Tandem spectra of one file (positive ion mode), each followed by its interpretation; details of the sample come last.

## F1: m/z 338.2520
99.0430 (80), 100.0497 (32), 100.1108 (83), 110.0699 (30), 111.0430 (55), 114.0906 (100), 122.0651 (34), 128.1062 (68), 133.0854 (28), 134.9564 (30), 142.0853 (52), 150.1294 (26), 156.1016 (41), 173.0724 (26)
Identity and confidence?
By mass alone: 100.1108 C6H14N+. Candidate ion formulas, none certain: C16H36NO6+, score 0.25. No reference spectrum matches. It comes off at 5.1 min.

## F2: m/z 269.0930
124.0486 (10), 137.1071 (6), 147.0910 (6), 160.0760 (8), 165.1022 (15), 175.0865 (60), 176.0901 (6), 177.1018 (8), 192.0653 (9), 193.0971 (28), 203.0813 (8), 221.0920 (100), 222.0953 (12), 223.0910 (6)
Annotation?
Losses from the precursor: CH4S to 221.0920. Candidate ion formulas, none certain: C12H17N2O3S+, score 0.71; C15H13N2O3+, score 0.28. Top candidate: [M+H]+ of C12H16N2O3S. Under C12H17N2O3S+: main product ions: 223.0910 C11H15N2OS+, 192.0653 C10H10NO3+, 177.1018 C10H13N2O+, 175.0865 C10H11N2O+, 165.1022 C9H13N2O+, 160.0760 C10H10NO+, 147.0910 C9H11N2+, 137.1071 C8H13N2+. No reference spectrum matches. It comes off at 4.2 min.

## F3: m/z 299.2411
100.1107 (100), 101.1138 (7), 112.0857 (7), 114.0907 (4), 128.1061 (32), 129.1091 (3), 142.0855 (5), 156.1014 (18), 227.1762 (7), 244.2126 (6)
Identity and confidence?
By mass alone: 100.1107 C6H14N+. Candidate ion formulas, none certain: C15H31N4O2+, score 0.18. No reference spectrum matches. It comes off at 5.0 min.

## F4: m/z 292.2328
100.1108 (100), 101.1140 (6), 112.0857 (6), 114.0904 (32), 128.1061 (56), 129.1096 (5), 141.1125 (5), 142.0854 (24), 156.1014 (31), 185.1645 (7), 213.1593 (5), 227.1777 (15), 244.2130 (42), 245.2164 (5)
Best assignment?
By mass alone: 100.1108 C6H14N+. Formula: undetermined. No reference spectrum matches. It comes off at 4.8 min.

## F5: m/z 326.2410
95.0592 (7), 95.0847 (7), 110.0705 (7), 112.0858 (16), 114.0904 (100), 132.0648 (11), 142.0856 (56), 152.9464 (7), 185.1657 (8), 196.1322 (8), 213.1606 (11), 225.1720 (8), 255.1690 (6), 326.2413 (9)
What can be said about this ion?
Candidate ion formulas, none certain: C17H32N3O3+, score 0.25. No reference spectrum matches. It comes off at 5.1 min.

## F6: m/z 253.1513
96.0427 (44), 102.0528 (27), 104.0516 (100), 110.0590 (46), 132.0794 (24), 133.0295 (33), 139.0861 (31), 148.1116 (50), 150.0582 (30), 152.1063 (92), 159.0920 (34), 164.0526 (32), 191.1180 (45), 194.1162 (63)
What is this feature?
By mass alone: 102.0528 C4H8NO2+. Formula: undetermined. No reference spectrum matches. It comes off at 4.8 min.

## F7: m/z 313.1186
103.0197 (30, C4H7OS+), 120.0800 (100, C8H10N+), 121.0825 (13), 128.0488 (17, C9H6N+), 130.0643 (11, C9H8N+), 132.0797 (11, C9H10N+), 144.0433 (22, C9H6NO+), 146.0598 (48, C9H8NO+), 164.0705 (12, C9H10NO2+), 165.0662 (76, C8H9N2O2+), 166.0867 (16), 178.0865 (25), 183.0773 (12), 192.0659 (10)
What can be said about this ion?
Likely formula C14H20N2O4S ([M+H]+, ion C14H21N2O4S+). A better scan would help confirm this. Estimated probability 0.72. It comes off at 4.3 min.

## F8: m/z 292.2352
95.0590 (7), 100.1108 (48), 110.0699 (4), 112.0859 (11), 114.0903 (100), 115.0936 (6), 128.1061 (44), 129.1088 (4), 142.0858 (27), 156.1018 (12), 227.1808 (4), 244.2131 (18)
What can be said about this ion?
By mass alone: 100.1108 C6H14N+. Candidate ion formulas, none certain: C17H30N3O+, score 0.17. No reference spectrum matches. It comes off at 4.9 min.

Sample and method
Organism: Photorhabdus or Xenorhabdus
MS platform: impact
Preparation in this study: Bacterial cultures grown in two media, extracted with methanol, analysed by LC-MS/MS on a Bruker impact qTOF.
Sample metadata: material: bacterial culture extract; method: Bruker impact qTOF LC-MS/MS; extract: methanol
Project: PhotoXeno Thai screen
Repository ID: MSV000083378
